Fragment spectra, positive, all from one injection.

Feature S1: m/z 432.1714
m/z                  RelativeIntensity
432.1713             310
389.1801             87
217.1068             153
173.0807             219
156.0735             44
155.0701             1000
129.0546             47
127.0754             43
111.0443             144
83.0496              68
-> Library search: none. Formula: undetermined. Fragments with one fitting formula: 111.0443 C6H7O2+, 83.0496 C5H7O+. Observed at 3.3 min.

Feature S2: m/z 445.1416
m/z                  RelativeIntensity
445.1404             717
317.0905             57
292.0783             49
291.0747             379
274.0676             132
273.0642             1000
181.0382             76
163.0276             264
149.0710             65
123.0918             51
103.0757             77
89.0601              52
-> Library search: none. Formula: undetermined. Fragments with one fitting formula: 123.0918 C7H11N2+, 103.0757 C5H11O2+, 89.0601 C4H9O2+. Observed at 3.3 min.

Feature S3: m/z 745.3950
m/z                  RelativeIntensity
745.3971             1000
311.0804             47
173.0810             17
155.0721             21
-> Tentative composition C32H66KO16+. Another ion of the same compound would help confirm this. Observed at 3.4 min.

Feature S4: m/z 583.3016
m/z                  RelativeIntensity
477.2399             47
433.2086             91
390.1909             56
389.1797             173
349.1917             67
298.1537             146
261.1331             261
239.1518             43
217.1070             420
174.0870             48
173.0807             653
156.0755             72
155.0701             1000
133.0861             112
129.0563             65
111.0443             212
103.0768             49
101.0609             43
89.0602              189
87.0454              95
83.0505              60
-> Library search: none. Formula: undetermined. Fragments with one fitting formula: 133.0861 C6H13O3+, 111.0443 C6H7O2+, 89.0602 C4H9O2+. Observed at 3.6 min.

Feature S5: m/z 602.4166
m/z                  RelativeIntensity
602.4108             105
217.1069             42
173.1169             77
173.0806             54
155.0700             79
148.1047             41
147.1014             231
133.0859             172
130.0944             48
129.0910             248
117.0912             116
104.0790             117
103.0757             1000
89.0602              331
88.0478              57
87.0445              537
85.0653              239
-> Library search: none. Formula candidates: C32H61NO7P+ 0.40. Fragments with one fitting formula: 117.0912 C6H13O2+, 103.0757 C5H11O2+, 89.0602 C4H9O2+, 87.0445 C4H7O2+, 85.0653 C5H9O+. Observed at 3.6 min.

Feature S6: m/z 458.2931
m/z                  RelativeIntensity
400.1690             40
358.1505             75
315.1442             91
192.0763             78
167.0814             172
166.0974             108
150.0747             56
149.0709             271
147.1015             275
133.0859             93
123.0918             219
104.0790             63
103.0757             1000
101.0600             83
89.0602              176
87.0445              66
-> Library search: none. Formula: undetermined. Fragments with one fitting formula: 166.0974 C8H12N3O+, 133.0859 C6H13O3+, 123.0918 C7H11N2+, 103.0757 C5H11O2+, 101.0600 C5H9O2+, 89.0602 C4H9O2+, 87.0445 C4H7O2+. Observed at 3.8 min.

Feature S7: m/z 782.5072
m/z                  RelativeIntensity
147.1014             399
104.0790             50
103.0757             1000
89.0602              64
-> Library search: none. Formula: undetermined. Fragments with one fitting formula: 103.0757 C5H11O2+, 89.0602 C4H9O2+. Observed at 3.8 min.

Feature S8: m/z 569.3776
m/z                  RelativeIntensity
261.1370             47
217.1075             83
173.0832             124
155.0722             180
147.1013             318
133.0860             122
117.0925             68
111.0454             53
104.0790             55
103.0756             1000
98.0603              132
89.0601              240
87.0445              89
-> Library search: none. Formula: undetermined. Fragments with one fitting formula: 133.0860 C6H13O3+, 103.0756 C5H11O2+, 98.0603 C5H8NO+, 89.0601 C4H9O2+, 87.0445 C4H7O2+. Observed at 3.9 min.

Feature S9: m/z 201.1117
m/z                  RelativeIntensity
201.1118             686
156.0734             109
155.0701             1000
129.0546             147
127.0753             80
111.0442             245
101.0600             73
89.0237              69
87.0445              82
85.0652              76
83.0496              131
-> Tentative composition C10H17O4+. (p = 0.79). Observed at 4.3 min.
Peaks: 201.1118 = C10H17O4+ precursor; 129.0546 = C6H9O3+ loss of C4H8O; 127.0753 = C7H11O2+ loss of C3H6O2; 111.0442 = C6H7O2+ loss of C4H10O2; 101.0600 = C5H9O2+; 89.0237 = C3H5O3+; 87.0445 = C4H7O2+; 85.0652 = C5H9O+; 83.0496 = C5H7O+

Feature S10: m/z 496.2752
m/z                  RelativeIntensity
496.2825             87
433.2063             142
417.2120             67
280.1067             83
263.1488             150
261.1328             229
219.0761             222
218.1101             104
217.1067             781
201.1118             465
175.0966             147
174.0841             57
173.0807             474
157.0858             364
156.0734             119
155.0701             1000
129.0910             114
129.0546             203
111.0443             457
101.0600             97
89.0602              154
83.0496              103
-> Tentative composition C22H42NO11+. (p = 0.55). Observed at 4.6 min.
Peaks: 433.2063 = C20H33O10+ loss of C2H9NO; 417.2120 = C20H33O9+ loss of C2H9NO2; 263.1488 = C12H23O6+; 261.1328 = C12H21O6+; 217.1067 = C10H17O5+; 201.1118 = C10H17O4+; 175.0966 = C8H15O4+; 173.0807 = C8H13O4+; 157.0858 = C8H13O3+; 129.0910 = C7H13O2+; 129.0546 = C6H9O3+; 111.0443 = C6H7O2+; 101.0600 = C5H9O2+; 89.0602 = C4H9O2+; 83.0496 = C5H7O+

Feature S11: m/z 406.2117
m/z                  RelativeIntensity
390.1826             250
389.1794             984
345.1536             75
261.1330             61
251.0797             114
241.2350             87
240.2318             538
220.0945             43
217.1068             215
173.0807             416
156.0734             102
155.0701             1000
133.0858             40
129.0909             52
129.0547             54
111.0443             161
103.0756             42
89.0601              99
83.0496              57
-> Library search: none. Formula: undetermined. Fragments with one fitting formula: 129.0547 C6H9O3+, 111.0443 C6H7O2+, 89.0601 C4H9O2+, 83.0496 C5H7O+. Observed at 4.7 min.

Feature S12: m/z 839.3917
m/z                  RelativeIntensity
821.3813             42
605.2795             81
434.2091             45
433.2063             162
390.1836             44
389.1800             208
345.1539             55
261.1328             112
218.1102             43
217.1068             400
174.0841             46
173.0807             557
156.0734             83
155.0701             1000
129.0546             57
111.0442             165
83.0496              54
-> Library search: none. Formula: undetermined. Fragments with one fitting formula: 111.0442 C6H7O2+, 83.0496 C5H7O+. Observed at 4.7 min.

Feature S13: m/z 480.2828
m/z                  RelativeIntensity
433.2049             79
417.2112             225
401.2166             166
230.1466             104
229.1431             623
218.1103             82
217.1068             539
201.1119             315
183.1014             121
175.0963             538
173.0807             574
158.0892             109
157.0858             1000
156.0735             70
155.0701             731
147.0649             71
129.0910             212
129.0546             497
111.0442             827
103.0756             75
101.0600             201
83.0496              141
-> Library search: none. Formula: undetermined. Fragments with one fitting formula: 111.0442 C6H7O2+, 103.0756 C5H11O2+, 101.0600 C5H9O2+, 83.0496 C5H7O+. Observed at 4.8 min.

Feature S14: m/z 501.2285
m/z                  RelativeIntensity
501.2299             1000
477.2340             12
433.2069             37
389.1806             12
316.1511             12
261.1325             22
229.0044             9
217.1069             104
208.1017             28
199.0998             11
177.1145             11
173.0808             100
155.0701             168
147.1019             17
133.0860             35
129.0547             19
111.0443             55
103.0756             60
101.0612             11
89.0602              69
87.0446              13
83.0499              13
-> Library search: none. Formula: undetermined. Fragments with one fitting formula: 147.1019 C7H15O3+, 133.0860 C6H13O3+, 129.0547 C6H9O3+, 111.0443 C6H7O2+, 103.0756 C5H11O2+, 89.0602 C4H9O2+, 87.0446 C4H7O2+, 83.0499 C5H7O+. Observed at 4.8 min.

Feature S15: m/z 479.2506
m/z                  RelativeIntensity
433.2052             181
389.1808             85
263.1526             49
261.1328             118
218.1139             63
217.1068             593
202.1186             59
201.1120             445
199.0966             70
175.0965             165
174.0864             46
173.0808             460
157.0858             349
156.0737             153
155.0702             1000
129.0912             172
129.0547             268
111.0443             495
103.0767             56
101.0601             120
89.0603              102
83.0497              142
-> Ion C22H39O11+, likely [M+H]+ of C22H38O11; structure open. (p = 0.79). Observed at 4.9 min.
Peaks: 389.1808 = C18H29O9+ loss of C4H10O2; 261.1328 = C12H21O6+; 217.1068 = C10H17O5+; 201.1120 = C10H17O4+; 199.0966 = C10H15O4+; 175.0965 = C8H15O4+; 173.0808 = C8H13O4+; 157.0858 = C8H13O3+; 129.0912 = C7H13O2+; 129.0547 = C6H9O3+; 111.0443 = C6H7O2+; 101.0601 = C5H9O2+; 89.0603 = C4H9O2+; 83.0497 = C5H7O+
Chance of each structure for C22H38O11 [M+H]+: CCOC(=O)CCCCC(=O)OCCOCCOCCOC(=O)CCCCC(=O)OCCO (in silico): 0.07; CCOC(=O)CCCCC(=O)OCCOCCOC(=O)CCCCC(=O)OCCOCCO (in silico): 0.03; not listed: 0.90

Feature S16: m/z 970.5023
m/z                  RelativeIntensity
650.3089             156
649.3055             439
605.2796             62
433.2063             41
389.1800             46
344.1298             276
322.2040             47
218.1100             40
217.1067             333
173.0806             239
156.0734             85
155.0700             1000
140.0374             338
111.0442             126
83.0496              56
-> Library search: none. Formula: undetermined. Fragments with one fitting formula: 111.0442 C6H7O2+, 83.0496 C5H7O+. Observed at 5.0 min.

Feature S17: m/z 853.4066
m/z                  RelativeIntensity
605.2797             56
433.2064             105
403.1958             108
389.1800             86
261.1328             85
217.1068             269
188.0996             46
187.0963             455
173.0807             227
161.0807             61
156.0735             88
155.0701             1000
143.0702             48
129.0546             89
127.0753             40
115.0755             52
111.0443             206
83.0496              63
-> Tentative composition C39H65O20+. (p = 0.54). Observed at 5.3 min.
Peaks: 605.2797 = C28H45O14+; 433.2064 = C20H33O10+; 403.1958 = C19H31O9+; 389.1800 = C18H29O9+; 261.1328 = C12H21O6+; 217.1068 = C10H17O5+; 187.0963 = C9H15O4+; 173.0807 = C8H13O4+; 161.0807 = C7H13O4+; 143.0702 = C7H11O3+; 129.0546 = C6H9O3+; 127.0753 = C7H11O2+; 115.0755 = C6H11O2+; 111.0443 = C6H7O2+; 83.0496 = C5H7O+
Chance of each structure for C39H64O20 [M+H]+: COC(=O)CCCCC(=O)OCCOCCOC(=O)CCCCC(=O)OCCOCCOC(=O)CCCCC(=O)OCCOCCOC(=O)CCCCC(=O)OCCO (in silico): 0.11; not listed: 0.89

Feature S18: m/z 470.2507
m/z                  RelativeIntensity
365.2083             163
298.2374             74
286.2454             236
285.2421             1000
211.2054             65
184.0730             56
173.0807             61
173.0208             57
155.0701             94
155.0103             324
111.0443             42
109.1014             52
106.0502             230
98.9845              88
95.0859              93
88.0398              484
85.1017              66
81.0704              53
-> Tentatively the lipid LPS 14:0 (C20H40NO9P, [M+H]+). (p = 0.56). Observed at 5.3 min.
Peaks: 365.2083 = C17H34O6P+; 298.2374 = C17H32NO3+; 285.2421 = C17H33O3+; 211.2054 = C14H27O+; 184.0730 = C5H15NO4P+; 173.0807 = C8H13O4+; 173.0208 = C3H10O6P+; 155.0103 = C3H8O5P+; 111.0443 = C6H7O2+; 109.1014 = C8H13+; 106.0502 = C3H8NO3+; 98.9845 = H4O4P+; 95.0859 = C7H11+; 88.0398 = C3H6NO2+; 85.1017 = C6H13+; 81.0704 = C6H9+

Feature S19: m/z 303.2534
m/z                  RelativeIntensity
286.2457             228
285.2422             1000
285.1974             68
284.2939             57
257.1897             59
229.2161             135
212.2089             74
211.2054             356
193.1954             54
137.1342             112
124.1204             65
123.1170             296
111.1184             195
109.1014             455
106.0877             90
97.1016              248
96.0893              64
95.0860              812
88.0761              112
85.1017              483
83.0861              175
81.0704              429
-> Probably MG 14:0, C17H34O4, as [M+H]+. (p = 0.78). Observed at 5.4 min.
Peaks: 285.2422 = C17H33O3+ loss of H2O; 229.2161 = C14H29O2+ loss of C3H6O2; 211.2054 = C14H27O+ loss of C3H8O3; 193.1954 = C14H25+; 123.1170 = C9H15+; 109.1014 = C8H13+; 97.1016 = C7H13+; 95.0860 = C7H11+; 85.1017 = C6H13+; 83.0861 = C6H11+; 81.0704 = C6H9+

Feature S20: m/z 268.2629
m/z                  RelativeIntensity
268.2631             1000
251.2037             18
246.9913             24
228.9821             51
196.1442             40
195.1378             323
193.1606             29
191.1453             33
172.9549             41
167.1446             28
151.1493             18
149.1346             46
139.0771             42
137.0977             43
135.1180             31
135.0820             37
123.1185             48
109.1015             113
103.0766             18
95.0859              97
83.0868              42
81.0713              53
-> Tentative composition C17H34NO+. Observed at 5.5 min.

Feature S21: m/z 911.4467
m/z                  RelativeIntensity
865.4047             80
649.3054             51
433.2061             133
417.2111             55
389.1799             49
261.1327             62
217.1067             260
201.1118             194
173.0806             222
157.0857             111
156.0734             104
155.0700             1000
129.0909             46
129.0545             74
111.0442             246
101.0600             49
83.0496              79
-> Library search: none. Formula: undetermined. Fragments with one fitting formula: 111.0442 C6H7O2+, 83.0496 C5H7O+. Observed at 5.5 min.

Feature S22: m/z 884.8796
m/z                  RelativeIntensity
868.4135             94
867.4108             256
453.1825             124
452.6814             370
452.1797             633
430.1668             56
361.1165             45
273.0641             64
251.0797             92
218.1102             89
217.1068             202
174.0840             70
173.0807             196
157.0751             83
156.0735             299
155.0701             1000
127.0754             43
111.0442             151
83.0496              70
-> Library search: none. Formula: undetermined. Fragments with one fitting formula: 111.0442 C6H7O2+, 83.0496 C5H7O+. Observed at 5.5 min.

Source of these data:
Sample origin: Homo sapiens
MS platform: Q Exactive
Study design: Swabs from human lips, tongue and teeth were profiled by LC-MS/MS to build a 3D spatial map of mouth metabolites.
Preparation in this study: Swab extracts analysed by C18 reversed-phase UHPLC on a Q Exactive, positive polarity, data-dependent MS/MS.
Material: mouth swab
Method: C18 RP-UHPLC, Q Exactive, positive mode
Data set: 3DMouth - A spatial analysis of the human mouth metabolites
